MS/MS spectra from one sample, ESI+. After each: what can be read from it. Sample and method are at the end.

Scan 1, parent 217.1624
    217.1620:999 C12H25OS+ (precursor)
    199.1119:381
    175.1119:110
    175.0757:37
    171.1174:42
    159.1171:31
    157.1014:83
    147.0813:34
    119.0528:37 C5H11OS+
    111.1169:154 C8H15+
    109.1013:31 C8H13+
    105.0370:174 C4H9OS+
    97.1013:207 C7H13+
    91.0213:233 C3H7OS+
    87.0264:45 C4H7S+
    85.1014:77 C6H13+
    83.0857:136 C6H11+
    77.0059:211 C2H5OS+
Best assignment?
Likely formula C12H24OS ([M+H]+, ion C12H25OS+). This scan alone may not settle the call. (p = 0.85). Retention 8.8 min.

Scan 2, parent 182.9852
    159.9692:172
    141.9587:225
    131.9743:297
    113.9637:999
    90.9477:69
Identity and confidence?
Likely inorganic or metal-containing ion. (p = 0.80). Retention 8.8 min.

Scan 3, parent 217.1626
    217.1620:999 C12H25OS+ (precursor)
    199.1118:302
    189.1275:22
    175.1119:56
    171.1170:26
    159.1169:30
    157.1014:42
    119.0526:36 C5H11OS+
    111.1169:112 C8H15+
    109.1012:24 C8H13+
    105.0369:144 C4H9OS+
    97.1013:175 C7H13+
    95.0855:24 C7H11+
    91.0213:170 C3H7OS+
    87.0264:34 C4H7S+
    85.1013:125 C6H13+
    83.0857:107 C6H11+
    77.0058:313 C2H5OS+
What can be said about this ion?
Likely formula C12H24OS ([M+H]+, ion C12H25OS+). This scan alone may not settle the call. (p = 0.80). Retention 8.9 min.

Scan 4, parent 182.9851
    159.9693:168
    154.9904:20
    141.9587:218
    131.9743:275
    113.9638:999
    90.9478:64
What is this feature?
Likely inorganic or metal-containing ion. (p = 0.80). Retention 8.9 min.

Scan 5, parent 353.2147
    353.2171:332 C20H33O3S+ (precursor)
    318.2145:31
    307.2093:999 C19H31OS+
    257.2267:58 C19H29+
    251.0469:110
    231.2110:122 C17H27+
    149.1327:64 C11H17+
    147.1167:31
    135.1169:85 C10H15+
    133.1013:35
    123.1169:75 C9H15+
    121.1013:51 C9H13+
    109.1012:56 C8H13+
    107.0856:42 C8H11+
    103.0754:630 C5H11O2+
    95.0856:57 C7H11+
    93.0701:43 C7H9+
    81.0700:46 C6H9+
Which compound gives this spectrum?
Likely formula C20H32O3S ([M+H]+, ion C20H33O3S+). (p = 0.85). Retention 9.3 min.

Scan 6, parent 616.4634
    415.2542:48 C18H39O10+
    291.2172:47 C15H31O5+
    283.1752:38
    239.1498:41 C10H23O6+
    233.1747:189 C12H25O4+
    195.1227:40
    177.1123:59 C8H17O4+
    175.1330:474 C9H19O3+
    159.1379:43 C9H19O2+
    157.1229:48 C9H17O2+
    133.0860:228 C6H13O3+
    117.0911:999 C6H13O2+
    115.0756:282 C6H11O2+
    101.0961:68 C6H13O+
    99.0809:58 C6H11O+
    99.0442:46 C5H7O2+
    97.0648:49 C6H9O+
    89.0598:308 C4H9O2+
Annotation?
Likely PPG (10), CC(O)COC(C)COC(C)COC(C)COC(C)COC(C)COC(C)COC(C)COC(C)COC(C)CO or a close isomer (C30H62O11, [M+NH4]+). Class: Organooxygen compounds. (p = 0.88). Retention 9.4 min.
Ranked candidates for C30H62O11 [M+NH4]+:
- PPG (10), CC(O)COC(C)COC(C)COC(C)COC(C)COC(C)COC(C)COC(C)COC(C)COC(C)CO (47%)
- CC(O)COC(C)COC(C)COC(C)COC(C)COCC(C)OCC(C)OCC(C)OCC(C)OCC(C)O (5%)
- not listed (48%)

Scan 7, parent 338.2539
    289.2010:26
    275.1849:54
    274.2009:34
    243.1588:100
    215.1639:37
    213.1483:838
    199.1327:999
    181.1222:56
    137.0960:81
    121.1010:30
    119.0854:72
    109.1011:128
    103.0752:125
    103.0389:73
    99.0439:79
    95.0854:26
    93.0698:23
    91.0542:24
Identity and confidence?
Likely formula C16H32O6 ([M+NH4]+, ion C16H36NO6+). Some main peaks are unassigned, so the spectrum may be mixed. Retention 9.4 min.

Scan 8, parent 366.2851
    331.1912:60
    303.1969:80
    302.2310:58
    275.1838:107
    243.1586:93
    213.1485:624
    199.1329:999 C11H19O3+
    187.0965:661 C9H15O4+
    155.0704:161 C8H11O3+
    137.0962:78 C9H13O+
    127.1117:187 C8H15O+
    121.1012:54 C9H13+
    119.0855:75 C9H11+
    115.0755:56 C6H11O2+
    111.0440:92 C6H7O2+
    109.1012:191 C8H13+
    103.0754:97 C5H11O2+
    103.0388:54 C4H7O3+
Identity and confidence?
Best ion formula, uncertain: C18H40NO6+. This ion alone may not settle the call. (p = 0.82). Retention 9.4 min.

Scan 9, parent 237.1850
    237.1848:999 C15H25O2+ (precursor)
    219.1744:771 C15H23O+
    209.1171:617
    201.1638:509 C15H21+
    179.1432:332 C12H19O+
    177.1638:311 C13H21+
    177.1277:285 C12H17O+
    161.1327:421 C12H17+
    159.1170:518 C12H15+
    151.1119:269 C10H15O+
    137.0963:342 C9H13O+
    135.1167:243 C10H15+
    121.1012:462 C9H13+
    119.0855:260 C9H11+
    109.1013:414 C8H13+
    107.0856:365 C8H11+
    95.0856:410 C7H11+
    85.0650:279 C5H9O+
What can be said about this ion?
Likely formula C15H24O2 ([M+H]+, ion C15H25O2+). (p = 0.84). Retention 9.4 min.

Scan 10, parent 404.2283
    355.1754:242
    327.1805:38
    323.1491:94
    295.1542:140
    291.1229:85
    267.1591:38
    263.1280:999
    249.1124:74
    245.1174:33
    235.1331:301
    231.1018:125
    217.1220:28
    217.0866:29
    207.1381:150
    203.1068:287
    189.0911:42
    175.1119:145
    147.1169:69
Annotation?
Likely formula C19H30O8 ([M+NH4]+, ion C19H34NO8+). Some main peaks are unassigned, so the spectrum may be mixed. Retention 9.7 min.

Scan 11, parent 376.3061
    209.1903:64
    191.1796:276 C14H23+
    153.1275:186 C10H17O+
    151.0967:571 C6H15O4+
    149.1327:122 C11H17+
    135.1169:999 C10H15+
    133.0861:150
    125.0963:73 C8H13O+
    121.1013:234 C9H13+
    119.0857:73 C9H11+
    109.1013:231 C8H13+
    107.0856:284 C8H11+
    97.0649:87 C6H9O+
    95.0856:352 C7H11+
    93.0700:158 C7H9+
    89.0599:315
    83.0857:145 C6H11+
    81.0701:43 C6H9+
What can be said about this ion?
Likely formula C20H38O5 ([M+NH4]+, ion C20H42NO5+). (p = 0.89). Retention 9.8 min.

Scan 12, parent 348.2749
    242.2846:58 C16H36N+
    169.1225:254 C10H17O2+
    163.1331:229 C8H19O3+
    154.1228:42 C9H16NO+
    145.1224:171 C8H17O2+
    137.0962:999 C9H13O+
    129.0184:72 C5H5O4+
    125.0962:99 C8H13O+
    119.0856:803 C9H11+
    109.1013:316 C8H13+
    107.0703:98 C4H11O3+
    107.0493:100 C7H7O+
    101.0962:48 C6H13O+
    95.0856:665 C7H11+
    93.0700:324 C7H9+
    91.0543:112 C7H7+
    89.0598:452
    81.0701:87 C6H9+
Identity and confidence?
Best ion formula, uncertain: C18H38NO5+. This ion alone may not settle the call. (p = 0.74). Retention 10.0 min.

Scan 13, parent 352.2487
    317.2115:155 C20H29O3+
    299.2008:187 C20H27O2+
    289.2164:386 C19H29O2+
    271.2062:414 C19H27O+
    253.1953:156 C19H25+
    243.2110:861 C18H27+
    239.1643:999 C14H23O3+
    224.1647:152 C13H22NO2+
    207.1381:457 C13H19O2+
    189.1275:232 C13H17O+
    173.0962:127 C12H13O+
    161.1326:113 C12H17+
    159.1170:221 C12H15+
    147.1169:210 C11H15+
    145.1013:116 C11H13+
    95.0856:210 C7H11+
    89.0598:100
    81.0701:144 C6H9+
Identity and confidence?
[M+NH4]+ of C20H30O4; best candidate, uncertain: CC1(C(=O)O)CCCC2(C)C3CCC4CC3(CCC12)CC4C(=O)O. (p = 0.50). Retention 10.0 min.
Ranked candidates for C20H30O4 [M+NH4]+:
- CC1(C(=O)O)CCCC2(C)C3CCC4CC3(CCC12)CC4C(=O)O (50%)
- Agathic acid, C=C1CCC2C(C)(C(=O)O)CCCC2(C)C1CCC(C)=CC(=O)O (15%)
- CC12CC(O)C3C(CCC4C(C)(C(=O)O)CCCC34C)(CC1=O)C2 (5%)
- CC12CC3(CCC4C(C)(C(=O)O)CCCC4(C)C3CC1O)CC2=O (4%)
- not listed (26%)

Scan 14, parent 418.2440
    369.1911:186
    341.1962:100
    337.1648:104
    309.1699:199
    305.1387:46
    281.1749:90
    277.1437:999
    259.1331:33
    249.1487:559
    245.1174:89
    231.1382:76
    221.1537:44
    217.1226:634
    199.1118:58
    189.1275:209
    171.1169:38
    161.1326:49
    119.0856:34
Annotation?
Likely formula C20H32O8 ([M+NH4]+, ion C20H36NO8+). Some main peaks are unassigned, so the spectrum may be mixed. Retention 10.0 min.

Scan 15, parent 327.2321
    327.2311:574 C22H31O2+ (precursor)
    309.1852:222
    296.2956:118
    251.0466:999
    169.1225:86 C10H17O2+
    159.1170:615 C12H15+
    135.1169:93 C10H15+
    133.1013:254 C10H13+
    121.1012:98 C9H13+
    119.0855:90 C9H11+
    117.0700:106 C9H9+
    109.1013:177 C8H13+
    107.0856:116 C8H11+
    98.9842:127
    97.1013:192 C7H13+
    95.0856:229 C7H11+
    93.0700:105 C7H9+
    81.0701:174 C6H9+
Best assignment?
Ion formula C22H31O2+; adduct and structure open. (p = 0.90). Retention 10.0 min.

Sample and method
Source given for the study: environmental samples
Mass spectrometer: Q Exactive
Study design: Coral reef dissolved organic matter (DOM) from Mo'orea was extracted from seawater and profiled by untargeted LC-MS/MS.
Material: seawater DOM (PPL extract)
Method: Q Exactive LC-MS/MS, PPL extract
Setting: coral reef, Mo'orea
Dataset: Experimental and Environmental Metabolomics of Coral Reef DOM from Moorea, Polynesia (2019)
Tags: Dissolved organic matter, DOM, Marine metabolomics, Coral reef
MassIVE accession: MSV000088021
